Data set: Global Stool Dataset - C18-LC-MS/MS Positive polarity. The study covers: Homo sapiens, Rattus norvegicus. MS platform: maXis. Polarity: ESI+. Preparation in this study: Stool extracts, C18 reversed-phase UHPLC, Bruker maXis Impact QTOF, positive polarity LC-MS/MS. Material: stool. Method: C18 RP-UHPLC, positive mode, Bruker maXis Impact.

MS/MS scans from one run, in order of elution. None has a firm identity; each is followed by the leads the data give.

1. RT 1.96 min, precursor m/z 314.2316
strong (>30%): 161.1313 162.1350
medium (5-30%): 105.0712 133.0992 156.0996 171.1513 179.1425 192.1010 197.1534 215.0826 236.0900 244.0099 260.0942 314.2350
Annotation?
Ion formula probably C17H32NO4+. Much of the strong signal is not assigned to this ion.

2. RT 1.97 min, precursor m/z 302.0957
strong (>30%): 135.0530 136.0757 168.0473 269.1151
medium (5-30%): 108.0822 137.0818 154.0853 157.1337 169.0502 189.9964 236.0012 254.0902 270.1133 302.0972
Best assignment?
Ion formula probably C15H16N3O2S+. Confidence 0.63.
Structure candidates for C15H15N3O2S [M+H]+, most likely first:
- Cc1c[nH]c(CSc2nc3ccc(O)cc3[nH]2)c(C)c1=O, p=0.39
- COc1ccnc(CSc2nc3c(O)cccc3[nH]2)c1C (in silico), p=0.04
- none of these, p=0.57
Assigned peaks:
- 302.0972 = C15H16N3O2S+ precursor
- 269.1151 = C15H15N3O2+•
- 168.0473 = C8H10NOS+
- 154.0853 = C8H12NO2+
- 136.0757 = C8H10NO+

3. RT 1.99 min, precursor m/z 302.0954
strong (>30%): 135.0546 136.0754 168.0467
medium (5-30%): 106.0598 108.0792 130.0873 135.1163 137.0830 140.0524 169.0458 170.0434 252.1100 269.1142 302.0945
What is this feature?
C15H16N3O2S+; most likely C15H15N3O2S as [M+H]+. No structure assigned. Confidence 0.78.
Structure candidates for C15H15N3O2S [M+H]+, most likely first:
- Cc1c[nH]c(CSc2nc3ccc(O)cc3[nH]2)c(C)c1=O, p=0.33
- COc1ccnc(CSc2nc3c(O)cccc3[nH]2)c1C (in silico), p=0.10
- none of these, p=0.57
Assigned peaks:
- 302.0945 = C15H16N3O2S+ precursor
- 269.1142 = C15H15N3O2+•
- 168.0467 = C8H10NOS+
- 140.0524 = C7H10NS+
- 137.0830 = C8H11NO+•
- 136.0754 = C8H10NO+
- 135.0546 = C7H7N2O+

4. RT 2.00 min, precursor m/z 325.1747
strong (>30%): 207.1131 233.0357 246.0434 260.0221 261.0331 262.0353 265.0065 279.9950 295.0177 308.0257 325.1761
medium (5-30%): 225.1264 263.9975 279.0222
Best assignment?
Ion formula probably C16H25N2O5+. A better scan would help confirm this. Much of the strong signal is not assigned to this ion.

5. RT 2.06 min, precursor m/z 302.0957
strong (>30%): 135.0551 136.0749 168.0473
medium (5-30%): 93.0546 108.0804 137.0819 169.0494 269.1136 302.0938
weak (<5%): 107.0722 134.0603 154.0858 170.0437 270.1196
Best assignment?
[M+H]+ of C15H15N3O2S; best candidate, uncertain: Cc1c[nH]c(CSc2nc3ccc(O)cc3[nH]2)c(C)c1=O. Class: Benzimidazoles. Confidence 0.55.
Structure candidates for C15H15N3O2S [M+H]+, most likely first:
- Cc1c[nH]c(CSc2nc3ccc(O)cc3[nH]2)c(C)c1=O, p=0.55
- COc1ccnc(CSc2nc3c(O)cccc3[nH]2)c1C (in silico), p=0.04
- none of these, p=0.41
Assigned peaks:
- 302.0938 = C15H16N3O2S+ precursor
- 168.0473 = C8H10NOS+
- 154.0858 = C8H12NO2+
- 136.0749 = C8H10NO+
- 135.0551 = C7H7N2O+
- 134.0603 = C8H8NO+
- 108.0804 = C7H10N+

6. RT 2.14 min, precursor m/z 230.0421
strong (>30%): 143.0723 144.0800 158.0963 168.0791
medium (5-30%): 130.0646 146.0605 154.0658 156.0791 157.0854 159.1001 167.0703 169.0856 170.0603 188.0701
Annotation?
Ion formula probably C10H9NNaO4+. Another ion of the same compound would help confirm this. Much of the strong signal is not assigned to this ion.

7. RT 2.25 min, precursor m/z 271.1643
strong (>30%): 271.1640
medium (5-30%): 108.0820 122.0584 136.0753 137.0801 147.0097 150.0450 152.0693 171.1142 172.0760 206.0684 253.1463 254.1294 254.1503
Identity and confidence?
Ion formula probably C13H23N2O4+. A better scan would help confirm this.

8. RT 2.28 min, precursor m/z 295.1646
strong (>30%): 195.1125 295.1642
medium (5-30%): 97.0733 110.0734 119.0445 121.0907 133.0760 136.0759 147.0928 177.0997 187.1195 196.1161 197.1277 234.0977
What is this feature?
C15H23N2O4+; most likely C15H22N2O4 as [M+H]+. No structure assigned. Confidence 0.81.
Assigned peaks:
- 295.1642 = C15H23N2O4+ precursor
- 197.1277 = C10H17N2O2+
- 195.1125 = C10H15N2O2+
- 136.0759 = C8H10NO+
- 133.0760 = C8H9N2+
- 119.0445 = C3H7N2O3+

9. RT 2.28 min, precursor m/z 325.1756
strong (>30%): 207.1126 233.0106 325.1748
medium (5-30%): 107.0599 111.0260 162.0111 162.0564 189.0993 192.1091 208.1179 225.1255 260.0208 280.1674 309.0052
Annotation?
Ion formula probably C16H25N2O5+. A better scan would help confirm this.

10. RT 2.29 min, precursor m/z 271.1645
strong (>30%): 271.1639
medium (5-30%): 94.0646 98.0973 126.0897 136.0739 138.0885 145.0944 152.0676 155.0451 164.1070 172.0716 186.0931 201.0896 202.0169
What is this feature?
Ion formula probably C13H23N2O4+. A better scan would help confirm this.

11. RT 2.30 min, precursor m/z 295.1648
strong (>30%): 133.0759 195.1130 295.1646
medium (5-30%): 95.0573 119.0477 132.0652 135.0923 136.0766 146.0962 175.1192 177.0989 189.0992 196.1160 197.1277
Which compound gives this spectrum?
C15H23N2O4+; most likely C15H22N2O4 as [M+H]+. No structure assigned. Confidence 0.82.
Assigned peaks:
- 295.1646 = C15H23N2O4+ precursor
- 197.1277 = C10H17N2O2+
- 195.1130 = C10H15N2O2+
- 146.0962 = C10H12N+
- 135.0923 = C8H11N2+
- 133.0759 = C8H9N2+
- 132.0652 = C5H10NO3+

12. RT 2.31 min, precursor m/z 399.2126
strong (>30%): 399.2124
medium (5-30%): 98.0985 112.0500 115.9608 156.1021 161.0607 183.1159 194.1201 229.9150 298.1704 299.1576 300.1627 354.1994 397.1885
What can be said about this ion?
Low-mass fragments fit 156.1021 C8H14NO2+, 112.0500 C4H6N3O+.

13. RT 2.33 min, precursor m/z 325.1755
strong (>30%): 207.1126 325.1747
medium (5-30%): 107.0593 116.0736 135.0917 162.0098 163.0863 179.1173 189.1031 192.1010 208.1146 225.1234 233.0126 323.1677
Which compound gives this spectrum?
C16H25N2O5+; most likely C16H24N2O5 as [M+H]+. No structure assigned. A better scan would help confirm this. Confidence 0.73.
Assigned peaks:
- 225.1234 = C11H17N2O3+
- 207.1126 = C11H15N2O2+
- 192.1010 = C11H14NO2+
- 179.1173 = C10H15N2O+
- 163.0863 = C9H11N2O+
- 135.0917 = C8H11N2+
- 107.0593 = C6H7N2+

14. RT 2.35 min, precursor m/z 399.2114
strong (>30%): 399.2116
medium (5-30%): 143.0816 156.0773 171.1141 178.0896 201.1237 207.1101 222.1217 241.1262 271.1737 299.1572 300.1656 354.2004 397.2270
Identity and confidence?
Low-mass fragments fit 143.0816 C6H11N2O2+.

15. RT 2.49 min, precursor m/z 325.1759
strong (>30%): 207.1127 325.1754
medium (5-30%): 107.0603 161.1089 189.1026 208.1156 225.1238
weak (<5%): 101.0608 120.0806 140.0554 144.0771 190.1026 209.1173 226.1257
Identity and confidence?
C16H25N2O5+; most likely C16H24N2O5 as [M+H]+. No structure assigned. A better scan would help confirm this. Confidence 0.70.
Assigned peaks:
- 325.1754 = C16H25N2O5+ precursor
- 207.1127 = C11H15N2O2+
- 189.1026 = C11H13N2O+
- 107.0603 = C6H7N2+

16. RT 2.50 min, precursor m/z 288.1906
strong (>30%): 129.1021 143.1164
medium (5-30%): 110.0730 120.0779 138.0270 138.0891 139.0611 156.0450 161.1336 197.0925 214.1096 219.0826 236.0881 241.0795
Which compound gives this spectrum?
The ion is C13H26N3O4+. A better scan would help confirm this.

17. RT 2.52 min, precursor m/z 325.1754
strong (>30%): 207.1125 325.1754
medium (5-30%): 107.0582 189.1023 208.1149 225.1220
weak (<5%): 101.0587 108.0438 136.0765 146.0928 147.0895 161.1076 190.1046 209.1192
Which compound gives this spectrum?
C16H25N2O5+; most likely C16H24N2O5 as [M+H]+. No structure assigned. A better scan would help confirm this. Confidence 0.72.
Assigned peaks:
- 325.1754 = C16H25N2O5+ precursor
- 225.1220 = C11H17N2O3+
- 207.1125 = C11H15N2O2+
- 189.1023 = C11H13N2O+
- 108.0438 = C6H6NO+

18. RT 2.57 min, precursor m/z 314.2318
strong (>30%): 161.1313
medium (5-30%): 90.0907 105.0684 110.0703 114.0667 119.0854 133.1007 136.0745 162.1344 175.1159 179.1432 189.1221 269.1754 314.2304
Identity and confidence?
Ion formula probably C17H32NO4+. Confidence 0.80.
Assigned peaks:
- 314.2304 = C17H32NO4+ precursor
- 179.1432 = C12H19O+
- 161.1313 = C12H17+
- 136.0745 = C8H10NO+
- 133.1007 = C10H13+
- 119.0854 = C9H11+
- 90.0907 = C4H12NO+

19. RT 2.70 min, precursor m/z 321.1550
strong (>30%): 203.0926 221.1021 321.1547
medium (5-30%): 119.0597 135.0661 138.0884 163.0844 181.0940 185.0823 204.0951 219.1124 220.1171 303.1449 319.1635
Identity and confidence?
Losses from the precursor: H2O to 303.1449. Low-mass fragments fit 135.0661 C6H7N4+, 119.0597 C7H7N2+. Candidate ion formulas, none certain: C15H21N4O4+, score 0.48.

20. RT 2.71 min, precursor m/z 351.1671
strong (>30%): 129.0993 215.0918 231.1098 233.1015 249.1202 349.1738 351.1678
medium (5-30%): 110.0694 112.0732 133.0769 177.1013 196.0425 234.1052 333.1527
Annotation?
Ion formula probably C16H23N4O5+. A better scan would help confirm this.

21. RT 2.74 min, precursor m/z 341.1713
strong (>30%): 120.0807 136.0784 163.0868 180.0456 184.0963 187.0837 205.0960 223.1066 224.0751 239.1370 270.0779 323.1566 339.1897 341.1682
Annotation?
Ion formula probably C16H25N2O6+. A better scan would help confirm this.

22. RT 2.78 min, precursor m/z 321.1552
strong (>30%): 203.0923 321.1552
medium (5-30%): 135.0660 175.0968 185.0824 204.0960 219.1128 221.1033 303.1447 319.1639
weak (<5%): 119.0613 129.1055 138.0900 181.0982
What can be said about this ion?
Losses from the precursor: H2O to 303.1447. Candidate ion formulas, none certain: C15H21N4O4+, score 0.66. If right, neutral C15H20N4O4, [M+H]+. Under C15H21N4O4+: main product ions: 303.1447 C15H19N4O3+, 221.1033 C10H13N4O2+, 219.1128 C12H15N2O2+, 203.0923 C10H11N4O+, 185.0824 C10H9N4+, 135.0660 C6H7N4+.

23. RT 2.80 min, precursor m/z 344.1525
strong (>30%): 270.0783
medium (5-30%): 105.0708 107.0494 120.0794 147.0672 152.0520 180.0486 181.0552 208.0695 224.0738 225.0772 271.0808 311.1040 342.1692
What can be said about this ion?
Low-mass fragments fit 107.0494 C7H7O+.

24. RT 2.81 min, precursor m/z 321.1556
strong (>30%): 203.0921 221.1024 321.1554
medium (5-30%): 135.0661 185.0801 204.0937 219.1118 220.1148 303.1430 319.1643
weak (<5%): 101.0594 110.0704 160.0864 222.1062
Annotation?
Candidate ion formulas, none certain: C15H21N4O4+, score 0.82. If right, neutral C15H20N4O4, [M+H]+. Under C15H21N4O4+: peaks explained: 221.1024 C10H13N4O2+, 219.1118 C12H15N2O2+, 203.0921 C10H11N4O+, 185.0801 C9H13O4+, 160.0864 C9H10N3+, 135.0661 C6H7N4+.

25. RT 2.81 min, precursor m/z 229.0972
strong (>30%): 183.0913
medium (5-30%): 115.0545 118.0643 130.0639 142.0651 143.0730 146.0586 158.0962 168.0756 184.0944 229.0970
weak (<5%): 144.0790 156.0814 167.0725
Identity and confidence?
[M+H]+ of C13H12N2O2; best candidate, uncertain: CC1=NC(C(=O)O)Cc2c1[nH]c1ccccc21. Confidence 0.65.
Structure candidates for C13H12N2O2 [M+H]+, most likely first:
- CC1=NC(C(=O)O)Cc2c1[nH]c1ccccc21, p=0.65
- none of these, p=0.35
Assigned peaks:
- 229.0970 = C13H13N2O2+ precursor
- 183.0913 = C12H11N2+
- 158.0962 = C11H12N+
- 143.0730 = C10H9N+•
- 142.0651 = C10H8N+
- 130.0639 = C9H8N+
- 118.0643 = C8H8N+
- 115.0545 = C9H7+

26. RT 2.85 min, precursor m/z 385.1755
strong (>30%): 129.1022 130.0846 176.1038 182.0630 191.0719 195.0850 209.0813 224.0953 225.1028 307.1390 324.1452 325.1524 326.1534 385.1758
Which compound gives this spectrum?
Ion formula probably C21H25N2O5+.

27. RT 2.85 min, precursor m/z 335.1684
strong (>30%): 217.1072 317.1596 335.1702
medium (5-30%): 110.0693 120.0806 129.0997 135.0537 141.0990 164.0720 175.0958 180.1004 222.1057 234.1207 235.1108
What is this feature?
Low-mass fragments fit 120.0806 C8H10N+. Commonly read as 120.0806 (phenylalanine immonium), though other structures fit.

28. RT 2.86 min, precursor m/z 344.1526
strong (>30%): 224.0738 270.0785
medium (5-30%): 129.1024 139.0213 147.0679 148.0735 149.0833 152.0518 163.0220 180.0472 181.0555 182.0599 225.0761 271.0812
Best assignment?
Ion formula probably C16H26NO5S+. Confidence 0.65.
Assigned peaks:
- 270.0785 = C12H16NO4S+
- 224.0738 = C11H14NO2S+
- 181.0555 = C9H11NOS+•
- 180.0472 = C9H10NOS+
- 152.0518 = C8H10NS+
- 147.0679 = C9H9NO+•
- 139.0213 = C7H7OS+

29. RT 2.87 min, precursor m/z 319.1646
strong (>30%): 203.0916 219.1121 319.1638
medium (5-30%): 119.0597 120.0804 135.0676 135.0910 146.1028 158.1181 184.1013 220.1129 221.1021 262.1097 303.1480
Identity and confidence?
Ion formula probably C17H23N2O4+. Confidence 0.55.
Assigned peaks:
- 319.1638 = C17H23N2O4+ precursor
- 219.1121 = C12H15N2O2+
- 158.1181 = C8H16NO2+
- 135.0910 = C8H11N2+
- 135.0676 = C8H9NO+•
- 120.0804 = C8H10N+
- 119.0597 = C7H7N2+
